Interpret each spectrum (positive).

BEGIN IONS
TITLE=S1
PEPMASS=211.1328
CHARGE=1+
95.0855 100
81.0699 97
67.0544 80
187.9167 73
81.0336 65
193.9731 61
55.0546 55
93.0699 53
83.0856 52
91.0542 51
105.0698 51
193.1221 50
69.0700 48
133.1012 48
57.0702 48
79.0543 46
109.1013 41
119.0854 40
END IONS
Precursor loses H2O to 193.1221. Low-mass fragments fit 133.1012 C10H13+, 119.0854 C9H11+, 109.1013 C8H13+, 105.0698 C8H9+, 95.0855 C7H11+, 93.0699 C7H9+, 91.0542 C7H7+, 83.0856 C6H11+, 81.0699 C6H9+, 81.0336 C5H5O+, 79.0543 C6H7+, 69.0700 C5H9+, 67.0544 C5H7+, 57.0702 C4H9+, 55.0546 C4H7+. No formula scored well. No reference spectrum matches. RT 0.5 min.

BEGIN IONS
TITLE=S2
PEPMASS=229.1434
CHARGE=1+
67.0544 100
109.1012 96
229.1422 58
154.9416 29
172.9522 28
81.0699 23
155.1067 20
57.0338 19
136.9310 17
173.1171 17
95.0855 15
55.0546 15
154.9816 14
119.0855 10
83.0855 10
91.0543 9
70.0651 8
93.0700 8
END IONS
Likely formula C12H20O4 ([M+H]+, ion C12H21O4+). This scan alone may not settle the call. RT 0.5 min.
Assigned peaks: 55.0546 C4H7+; 57.0338 C3H5O+; 67.0544 C5H7+; 81.0699 C6H9+; 83.0855 C6H11+; 91.0543 C7H7+; 93.0700 C7H9+; 95.0855 C7H11+; 109.1012 C8H13+; 119.0855 C9H11+; 155.1067 C9H15O2+ (loss of C3H6O2); 173.1171 C9H17O3+ (loss of C3H4O); 229.1422 C12H21O4+ precursor

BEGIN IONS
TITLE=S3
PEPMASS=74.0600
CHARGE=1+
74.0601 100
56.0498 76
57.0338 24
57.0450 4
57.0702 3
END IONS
Likely formula C3H7NO ([M+H]+, ion C3H8NO+). RT 0.5 min.
Possible structures for C3H7NO [M+H]+ (probability): 0.32 Aminoacetone, CC(=O)CN; 0.68 something else
Assigned peaks: 56.0498 C3H6N+ (loss of H2O); 57.0338 C3H5O+ (loss of NH3); 74.0601 C3H8NO+ precursor

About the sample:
Organism or sample type: Mus musculus
Acquired on: Q Exactive
Preparation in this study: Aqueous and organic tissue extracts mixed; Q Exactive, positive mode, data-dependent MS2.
Extract: aqueous and organic extracts mixed
Material: oesophagus tissue
Method: Q Exactive, positive mode, ddMS2
Title: Mice GIMap Oesophagus Positive
Accession: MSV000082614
